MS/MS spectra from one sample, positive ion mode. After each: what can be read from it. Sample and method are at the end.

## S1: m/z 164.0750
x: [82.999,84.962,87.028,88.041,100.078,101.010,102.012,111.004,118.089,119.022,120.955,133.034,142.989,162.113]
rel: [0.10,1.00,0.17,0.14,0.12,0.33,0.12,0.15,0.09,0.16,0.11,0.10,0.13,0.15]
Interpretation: Ion formula probably C6H14NO2S+. A better scan would help confirm this. Much of the strong signal is not assigned to this ion. Observed at 0.3 min.

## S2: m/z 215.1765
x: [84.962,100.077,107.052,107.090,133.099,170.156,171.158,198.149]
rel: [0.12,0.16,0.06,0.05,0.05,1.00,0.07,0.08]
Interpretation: Neutral losses: CH3NO to 170.156. Ranked ion formulas (unconfirmed): C11H23N2O2+ (64% of fragment height). Top candidate: [M+H]+ of C11H22N2O2. Under C11H23N2O2+: main product ions: 198.149 C11H20NO2+, 170.156 C10H20NO+, 133.099 C5H13N2O2+, 100.077 C5H10NO+. Observed at 3.3 min.

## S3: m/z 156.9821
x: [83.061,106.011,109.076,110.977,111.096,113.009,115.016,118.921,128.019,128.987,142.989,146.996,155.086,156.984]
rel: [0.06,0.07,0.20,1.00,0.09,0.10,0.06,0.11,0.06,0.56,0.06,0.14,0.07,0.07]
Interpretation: Reads as inorganic or metal-containing ion. Observed at 0.3 min.

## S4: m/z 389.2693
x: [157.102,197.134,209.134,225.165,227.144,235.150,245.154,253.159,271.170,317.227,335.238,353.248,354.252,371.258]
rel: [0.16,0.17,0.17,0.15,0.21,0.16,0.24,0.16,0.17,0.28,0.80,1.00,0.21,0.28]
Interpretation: Likely 7-Ketodeoxycholic acid, CC(CCC(=O)O)C1CCC2C3C(=O)CC4CC(O)CCC4(C)C3CC(O)C12C (C24H38O5, [M+H-H2O]+). Class: Steroids and steroid derivatives. Observed at 4.9 min.
Peak assignments: m/z 157.102 C12H13+; m/z 197.134 C15H17+ loss of C9H20O4; m/z 209.134 C16H17+ loss of C8H20O4; m/z 225.165 C17H21+ loss of C7H16O4; m/z 227.144 C16H19O+ loss of C8H18O3; m/z 245.154 C16H21O2+ loss of C8H16O2; m/z 271.170 C18H23O2+ loss of C6H14O2; m/z 317.227 C24H29+ loss of H8O4; m/z 335.238 C24H31O+ loss of 3 H2O; m/z 353.248 C24H33O2+ loss of 2 H2O; m/z 371.258 C24H35O3+ loss of H2O
Structure candidates, most likely first: 0.74 7-Ketodeoxycholic acid, CC(CCC(=O)O)C1CCC2C3C(=O)CC4CC(O)CCC4(C)C3CC(O)C12C as [M+H-H2O]+; 0.04 9(11),(5beta)-Cholenic acid-3alpha-ol-12-one, CC(CCC(=O)O)C1CCC2C3CCC4CC(O)CCC4(C)C3=CC(=O)C12C as [M+H]+; 0.22 not listed

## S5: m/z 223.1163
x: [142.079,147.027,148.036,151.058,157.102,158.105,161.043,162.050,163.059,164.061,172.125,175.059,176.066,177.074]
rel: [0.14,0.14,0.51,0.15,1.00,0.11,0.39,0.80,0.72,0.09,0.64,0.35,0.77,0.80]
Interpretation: Ion formula probably C13H19OS+. Observed at 4.8 min.
Peak assignments: m/z 151.058 C9H11S+ loss of C4H8O; m/z 157.102 C12H13+ loss of CH6OS; m/z 161.043 C10H9S+ loss of C3H10O; m/z 163.059 C10H11S+ loss of C3H8O; m/z 175.059 C11H11S+ loss of C2H8O; m/z 177.074 C11H13S+ loss of C2H6O

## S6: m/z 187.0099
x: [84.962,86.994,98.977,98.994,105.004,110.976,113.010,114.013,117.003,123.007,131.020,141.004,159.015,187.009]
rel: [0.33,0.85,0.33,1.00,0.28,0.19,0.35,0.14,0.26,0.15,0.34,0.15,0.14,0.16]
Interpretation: Neutral losses: CH2O2 to 141.004, C2H2O3 to 113.010. Observed at 0.3 min.

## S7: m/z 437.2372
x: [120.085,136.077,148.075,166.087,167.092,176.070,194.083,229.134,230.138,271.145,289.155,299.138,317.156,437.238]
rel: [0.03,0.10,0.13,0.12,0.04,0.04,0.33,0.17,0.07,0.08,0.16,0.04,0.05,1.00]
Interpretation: The ion is C18H38NaO10+. Another ion of the same compound would help confirm this. Observed at 3.0 min.

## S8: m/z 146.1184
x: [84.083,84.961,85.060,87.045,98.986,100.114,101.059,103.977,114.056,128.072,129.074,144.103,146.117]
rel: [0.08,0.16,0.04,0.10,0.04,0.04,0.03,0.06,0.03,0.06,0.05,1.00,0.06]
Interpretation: The ion is C7H16NO2+. Observed at 0.3 min.

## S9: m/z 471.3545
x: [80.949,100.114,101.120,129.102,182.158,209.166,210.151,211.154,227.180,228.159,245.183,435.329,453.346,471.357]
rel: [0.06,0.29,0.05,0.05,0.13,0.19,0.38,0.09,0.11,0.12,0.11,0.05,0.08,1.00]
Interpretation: C24H47N4O5+; most likely C24H46N4O5 as [M+H]+. No structure assigned. Observed at 3.0 min.
Peak assignments: m/z 100.114 C6H14N+; m/z 209.166 C12H21N2O+; m/z 210.151 C12H20NO2+; m/z 227.180 C17H23+; m/z 453.346 C24H45N4O4+ loss of H2O; m/z 471.357 C24H47N4O5+ (precursor)

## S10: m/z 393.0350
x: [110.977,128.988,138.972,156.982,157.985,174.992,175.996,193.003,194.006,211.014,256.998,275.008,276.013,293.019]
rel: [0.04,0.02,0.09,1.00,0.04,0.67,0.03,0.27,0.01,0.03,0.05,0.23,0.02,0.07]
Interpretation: Ranked ion formulas (unconfirmed): C10H19O12P2+ (100% of fragment height); C11H13N4O10S+ (100% of fragment height). Observed at 0.4 min.

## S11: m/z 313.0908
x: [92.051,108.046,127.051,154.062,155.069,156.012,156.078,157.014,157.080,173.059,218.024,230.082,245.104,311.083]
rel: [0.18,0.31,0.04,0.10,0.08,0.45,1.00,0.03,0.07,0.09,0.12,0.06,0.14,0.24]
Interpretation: Ranked ion formulas (unconfirmed): C13H12F3N4O2+ (90% of fragment height). Observed at 3.9 min.

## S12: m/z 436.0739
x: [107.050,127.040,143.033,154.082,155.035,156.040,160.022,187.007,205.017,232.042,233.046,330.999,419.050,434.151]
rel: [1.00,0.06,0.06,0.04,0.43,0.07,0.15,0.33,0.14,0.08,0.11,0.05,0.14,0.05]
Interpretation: Neutral losses: NH3 to 419.050. Observed at 2.9 min.

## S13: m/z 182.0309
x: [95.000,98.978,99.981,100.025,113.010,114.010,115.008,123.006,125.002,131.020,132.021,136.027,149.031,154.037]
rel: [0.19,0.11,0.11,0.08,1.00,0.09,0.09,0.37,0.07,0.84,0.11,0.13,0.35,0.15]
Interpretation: Neutral losses: CO to 154.037, CH2O2 to 136.027. Observed at 0.3 min.

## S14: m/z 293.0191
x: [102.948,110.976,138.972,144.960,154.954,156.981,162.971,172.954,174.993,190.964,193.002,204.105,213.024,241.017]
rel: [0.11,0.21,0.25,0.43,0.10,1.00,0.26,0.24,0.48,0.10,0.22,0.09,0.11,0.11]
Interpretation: Reads as inorganic or metal-containing ion. Observed at 0.4 min.

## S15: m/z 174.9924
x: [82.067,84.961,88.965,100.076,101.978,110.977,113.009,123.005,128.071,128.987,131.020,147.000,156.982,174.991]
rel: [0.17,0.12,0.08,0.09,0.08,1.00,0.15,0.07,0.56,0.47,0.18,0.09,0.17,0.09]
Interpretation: Reads as inorganic or metal-containing ion. A better scan would help confirm this. Observed at 0.3 min.

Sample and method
Source given for the study: fish gut microbiome
Mass spectrometer: maXis
Study design: Gut microbiome cultures from fish were grown with seaweed and sampled at different times. The design compares early and late time points within experiments E3, E5 and E6, with extraction and resuspension blanks and a standard mix.
Method: maXis LC-MS/MS
Material: gut microbiome culture with seaweed
Study: Seaweed Digestion Cultures
Keywords: fish, seaweed, metabolomics
Repository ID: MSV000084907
